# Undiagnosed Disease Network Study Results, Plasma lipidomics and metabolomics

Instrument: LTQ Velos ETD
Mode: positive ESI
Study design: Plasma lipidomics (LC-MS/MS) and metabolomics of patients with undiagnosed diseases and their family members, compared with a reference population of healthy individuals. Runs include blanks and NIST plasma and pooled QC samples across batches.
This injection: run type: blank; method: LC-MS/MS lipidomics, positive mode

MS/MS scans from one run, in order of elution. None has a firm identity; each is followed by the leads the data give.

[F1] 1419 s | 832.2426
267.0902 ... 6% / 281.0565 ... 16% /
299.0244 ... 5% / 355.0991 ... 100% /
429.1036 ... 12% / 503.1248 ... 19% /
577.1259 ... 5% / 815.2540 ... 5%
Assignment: Reads as siloxane background ion. This scan alone may not settle the call.

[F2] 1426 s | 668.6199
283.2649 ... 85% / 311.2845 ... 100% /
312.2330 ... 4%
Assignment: Tentative composition C41H82NO5+.

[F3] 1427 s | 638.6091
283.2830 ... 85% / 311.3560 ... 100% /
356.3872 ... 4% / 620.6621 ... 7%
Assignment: Likely CCCCCCCCCCCCCCCCCC(=O)OCC[N+](C)(C)CCOC(=O)CCCCCCCCCCCCCCC or a close isomer (C40H80NO4, [M]+). This scan alone may not settle the call.
Candidates for C40H80NO4 [M]+, with the chance of each: 0.70 CCCCCCCCCCCCCCCCCC(=O)OCC[N+](C)(C)CCOC(=O)CCCCCCCCCCCCCCC; 0.30 other
